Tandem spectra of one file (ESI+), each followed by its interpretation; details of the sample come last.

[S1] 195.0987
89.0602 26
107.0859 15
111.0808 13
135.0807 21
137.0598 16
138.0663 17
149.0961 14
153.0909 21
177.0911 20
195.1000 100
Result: Best ion formula, uncertain: C9H16NaO3+. (p = 0.59). tR 2.5 min.
Fragment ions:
89.0602 = C4H9O2+
107.0859 = C8H11+ loss of CH5NaO3
111.0808 = C7H11O+ loss of C2H5NaO2
135.0807 = C9H11O+ loss of H5NaO2
153.0909 = C9H13O2+ loss of H3NaO
195.1000 = precursor

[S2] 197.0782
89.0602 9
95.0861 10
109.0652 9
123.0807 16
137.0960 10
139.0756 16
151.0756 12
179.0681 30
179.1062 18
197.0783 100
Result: Likely formula C8H14O4 ([M+Na]+, ion C8H14NaO4+). (p = 0.76). tR 1.2 min.
Fragment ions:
89.0602 = C4H9O2+
95.0861 = C7H11+
109.0652 = C7H9O+ loss of CH5NaO3
139.0756 = C8H11O2+ loss of H3NaO2
179.0681 = C8H12NaO3+ loss of H2O
197.0783 = precursor

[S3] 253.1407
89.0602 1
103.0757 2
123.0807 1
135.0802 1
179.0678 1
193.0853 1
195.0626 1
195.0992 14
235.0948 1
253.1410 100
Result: Likely formula C12H22O4 ([M+Na]+, ion C12H22NaO4+). (p = 0.74). tR 3.3 min.
Fragment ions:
89.0602 = C4H9O2+
103.0757 = C5H11O2+
135.0802 = C9H11O+
179.0678 = C8H12NaO3+ loss of C4H10O
195.0626 = C8H12NaO4+ loss of C4H10
195.0992 = C9H16NaO3+ loss of C3H6O
253.1410 = precursor

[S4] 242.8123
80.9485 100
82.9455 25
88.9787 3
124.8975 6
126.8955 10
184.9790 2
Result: Reads as inorganic or metal-containing ion. (p = 0.80). tR 0.7 min.

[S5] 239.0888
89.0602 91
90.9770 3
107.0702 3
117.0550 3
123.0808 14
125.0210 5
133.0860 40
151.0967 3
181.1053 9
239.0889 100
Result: Best ion formula, uncertain: C10H16NaO5+. This spectrum alone may not be enough to confirm it. (p = 0.75). tR 1.2 min.
Fragment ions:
89.0602 = C4H9O2+
125.0210 = C4H6NaO3+
133.0860 = C6H13O3+
239.0889 = precursor

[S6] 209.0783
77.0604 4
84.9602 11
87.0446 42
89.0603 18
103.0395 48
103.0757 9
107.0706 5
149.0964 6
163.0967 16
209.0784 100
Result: Best ion formula, uncertain: C9H14NaO4+. This spectrum alone may not be enough to confirm it. (p = 0.68). tR 1.8 min.
Fragment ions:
77.0604 = C3H9O2+
87.0446 = C4H7O2+
89.0603 = C4H9O2+
103.0395 = C4H7O3+
103.0757 = C5H11O2+
107.0706 = C4H11O3+
209.0784 = precursor

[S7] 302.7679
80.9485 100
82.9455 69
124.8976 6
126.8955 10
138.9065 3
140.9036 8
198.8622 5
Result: Reads as inorganic or metal-containing ion. (p = 0.80). tR 0.8 min.

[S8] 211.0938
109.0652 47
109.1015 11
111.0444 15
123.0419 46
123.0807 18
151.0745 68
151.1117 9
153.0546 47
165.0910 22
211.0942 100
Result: Best ion formula, uncertain: C9H16NaO4+. This spectrum alone may not be enough to confirm it. tR 3.6 min.

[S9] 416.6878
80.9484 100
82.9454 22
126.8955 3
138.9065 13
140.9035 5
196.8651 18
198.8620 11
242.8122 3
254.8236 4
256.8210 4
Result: Reads as inorganic or metal-containing ion. (p = 0.80). tR 0.8 min.

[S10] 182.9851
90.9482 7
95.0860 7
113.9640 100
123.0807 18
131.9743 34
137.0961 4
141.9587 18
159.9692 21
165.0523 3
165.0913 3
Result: Reads as inorganic or metal-containing ion. A better scan would help confirm this. (p = 0.78). tR 1.6 min.

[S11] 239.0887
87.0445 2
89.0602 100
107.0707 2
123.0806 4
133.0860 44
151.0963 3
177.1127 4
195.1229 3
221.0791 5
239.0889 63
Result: Best ion formula, uncertain: C10H16NaO5+. Another ion of the same compound would help confirm this. (p = 0.56). tR 1.7 min.
Fragment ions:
89.0602 = C4H9O2+
133.0860 = C6H13O3+
221.0791 = C10H14NaO4+ loss of H2O
239.0889 = precursor

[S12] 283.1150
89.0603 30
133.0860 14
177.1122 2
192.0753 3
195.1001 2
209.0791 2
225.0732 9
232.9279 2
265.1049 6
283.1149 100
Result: Best ion formula, uncertain: C12H20NaO6+. (p = 0.65). tR 2.2 min.
Fragment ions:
89.0603 = C4H9O2+
133.0860 = C6H13O3+
177.1122 = C8H17O4+
195.1001 = C9H16NaO3+ loss of C3H4O3
209.0791 = C9H14NaO4+ loss of C3H6O2
225.0732 = C9H14NaO5+ loss of C3H6O
265.1049 = C12H18NaO5+ loss of H2O
283.1149 = precursor

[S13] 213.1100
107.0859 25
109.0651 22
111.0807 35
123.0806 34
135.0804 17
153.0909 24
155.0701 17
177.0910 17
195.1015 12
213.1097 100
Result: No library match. Formula candidates: C9H18NaO4+, score 0.13. tR 3.1 min.

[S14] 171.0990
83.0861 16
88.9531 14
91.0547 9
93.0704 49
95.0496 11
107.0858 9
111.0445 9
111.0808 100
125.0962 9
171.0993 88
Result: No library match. Formula candidates: C7H16NaO3+, score 0.16. Small ions: 111.0445 C6H7O2+, 95.0496 C6H7O+. tR 1.7 min.

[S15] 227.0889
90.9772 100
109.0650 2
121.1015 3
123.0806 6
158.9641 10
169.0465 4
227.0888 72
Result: Best ion formula, uncertain: C9H16NaO5+. Much of the strong signal is not assigned to this ion. tR 1.0 min.

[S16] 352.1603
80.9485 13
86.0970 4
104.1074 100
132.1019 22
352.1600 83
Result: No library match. Formula candidates: C14H26NO9+, score 0.80. Small ions: 132.1019 C6H14NO2+, 104.1074 C5H14NO+. Commonly read as 104.1074 (choline), though other structures fit. tR 0.8 min.

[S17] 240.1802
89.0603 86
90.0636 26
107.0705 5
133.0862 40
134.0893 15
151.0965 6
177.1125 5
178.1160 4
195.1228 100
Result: [M+NH4]+ of C10H22O5, probably 3,6,9,12-Tetraoxatetradecan-1-ol, CCOCCOCCOCCOCCO. Class: Organooxygen compounds. (p = 0.72). tR 1.9 min.
Fragment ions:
89.0603 = C4H9O2+
107.0705 = C4H11O3+
151.0965 = C6H15O4+ loss of C4H11NO
177.1125 = C8H17O4+ loss of C2H9NO
195.1228 = C8H19O5+ loss of C2H7N
Structure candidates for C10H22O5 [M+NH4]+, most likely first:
0.72 3,6,9,12-Tetraoxatetradecan-1-ol, CCOCCOCCOCCOCCO
0.28 other

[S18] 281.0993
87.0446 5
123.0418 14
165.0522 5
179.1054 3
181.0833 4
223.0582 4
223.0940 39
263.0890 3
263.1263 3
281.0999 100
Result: Likely formula C12H18O6 ([M+Na]+, ion C12H18NaO6+). (p = 0.73). tR 3.8 min.
Fragment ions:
87.0446 = C4H7O2+
123.0418 = C5H8NaO2+
165.0522 = C7H10NaO3+
179.1054 = C9H16NaO2+
181.0833 = C8H14NaO3+
223.0582 = C9H12NaO5+ loss of C3H6O
223.0940 = C10H16NaO4+ loss of C2H2O2
263.0890 = C12H16NaO5+ loss of H2O
281.0999 = precursor

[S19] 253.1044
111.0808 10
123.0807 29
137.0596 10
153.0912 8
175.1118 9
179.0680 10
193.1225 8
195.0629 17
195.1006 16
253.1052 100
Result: Likely formula C11H18O5 ([M+Na]+, ion C11H18NaO5+). (p = 0.75). tR 3.5 min.
Fragment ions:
111.0808 = C7H11O+
137.0596 = C8H9O2+
153.0912 = C9H13O2+
179.0680 = C8H12NaO3+ loss of C3H6O2
195.0629 = C8H12NaO4+ loss of C3H6O
195.1006 = C9H16NaO3+ loss of C2H2O2
253.1052 = precursor

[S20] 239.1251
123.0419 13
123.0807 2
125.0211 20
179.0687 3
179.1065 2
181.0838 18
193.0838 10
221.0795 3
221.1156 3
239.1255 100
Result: Likely formula C11H20O4 ([M+Na]+, ion C11H20NaO4+). (p = 0.80). tR 3.4 min.
Fragment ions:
123.0419 = C5H8NaO2+
125.0211 = C4H6NaO3+
179.0687 = C8H12NaO3+ loss of C3H8O
179.1065 = C11H15O2+ loss of H5NaO2
181.0838 = C8H14NaO3+ loss of C3H6O
193.0838 = C9H14NaO3+ loss of C2H6O
221.1156 = C11H18NaO3+ loss of H2O
239.1255 = precursor

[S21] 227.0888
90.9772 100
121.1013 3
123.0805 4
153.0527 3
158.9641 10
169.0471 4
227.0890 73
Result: Best ion formula, uncertain: C9H16NaO5+. Much of the strong signal is not assigned to this ion. tR 1.6 min.

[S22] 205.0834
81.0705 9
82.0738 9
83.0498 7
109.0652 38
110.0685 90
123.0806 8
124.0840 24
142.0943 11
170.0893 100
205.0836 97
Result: Ion formula C10H14NaO3+; adduct and structure open. Another ion of the same compound would help confirm this. Much of the strong signal is not assigned to this ion. tR 2.9 min.

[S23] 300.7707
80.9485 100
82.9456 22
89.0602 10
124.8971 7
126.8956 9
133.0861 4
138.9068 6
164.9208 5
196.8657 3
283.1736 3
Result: Reads as inorganic or metal-containing ion. (p = 0.80). tR 0.8 min.

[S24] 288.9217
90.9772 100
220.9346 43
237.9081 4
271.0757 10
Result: Reads as inorganic or metal-containing ion. (p = 0.80). tR 2.0 min.

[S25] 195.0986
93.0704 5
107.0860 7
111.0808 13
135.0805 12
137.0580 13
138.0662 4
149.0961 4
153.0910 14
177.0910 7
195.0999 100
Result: Best ion formula, uncertain: C9H16NaO3+. This spectrum alone may not be enough to confirm it. (p = 0.73). tR 3.0 min.
Fragment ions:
93.0704 = C7H9+
107.0860 = C8H11+ loss of CH5NaO3
111.0808 = C7H11O+ loss of C2H5NaO2
135.0805 = C9H11O+ loss of H5NaO2
137.0580 = C6H10NaO2+ loss of C3H6O
153.0910 = C9H13O2+ loss of H3NaO
195.0999 = precursor

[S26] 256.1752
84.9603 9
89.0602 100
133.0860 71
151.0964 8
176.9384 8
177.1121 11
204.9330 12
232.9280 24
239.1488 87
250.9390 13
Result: [M+NH4]+ of C10H22O6, probably pentaethylene glycol, OCCOCCOCCOCCOCCO. (p = 0.89). tR 1.5 min.
Fragment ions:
89.0602 = C4H9O2+
133.0860 = C6H13O3+
151.0964 = C6H15O4+
177.1121 = C8H17O4+ loss of C2H9NO2
239.1488 = C10H23O6+ loss of NH3
Structure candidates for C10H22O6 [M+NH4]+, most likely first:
0.89 pentaethylene glycol, OCCOCCOCCOCCOCCO
0.11 other

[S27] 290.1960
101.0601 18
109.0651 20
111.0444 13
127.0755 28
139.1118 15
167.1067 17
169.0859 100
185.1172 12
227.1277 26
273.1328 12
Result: Best ion formula, uncertain: C14H28NO5+. (p = 0.55). tR 3.7 min.
Fragment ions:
101.0601 = C5H9O2+
109.0651 = C7H9O+
111.0444 = C6H7O2+
127.0755 = C7H11O2+
139.1118 = C9H15O+
185.1172 = C10H17O3+
227.1277 = C12H19O4+ loss of C2H9NO

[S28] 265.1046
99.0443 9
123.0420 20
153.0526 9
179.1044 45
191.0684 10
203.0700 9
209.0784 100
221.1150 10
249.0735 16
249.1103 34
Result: Best ion formula, uncertain: C12H18NaO5+. (p = 0.72). tR 2.8 min.
Fragment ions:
99.0443 = C5H7O2+
123.0420 = C5H8NaO2+
153.0526 = C6H10NaO3+
179.1044 = C9H16NaO2+ loss of C3H2O3
191.0684 = C9H12NaO3+ loss of C3H6O2
209.0784 = C9H14NaO4+ loss of C3H4O
221.1150 = C11H18NaO3+ loss of CO2
249.0735 = C11H14NaO5+ loss of CH4

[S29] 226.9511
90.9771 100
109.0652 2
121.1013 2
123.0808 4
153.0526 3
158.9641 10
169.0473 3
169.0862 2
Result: Reads as inorganic or metal-containing ion. (p = 0.80). tR 1.7 min.

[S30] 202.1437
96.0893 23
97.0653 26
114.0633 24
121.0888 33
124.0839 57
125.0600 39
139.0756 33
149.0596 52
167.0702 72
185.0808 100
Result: Ion formula C10H20NO3+; adduct and structure open. Much of the strong signal is not assigned to this ion. tR 2.6 min.

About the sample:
MS platform: Q Exactive
Run type: blank
Method: positive mode
Project: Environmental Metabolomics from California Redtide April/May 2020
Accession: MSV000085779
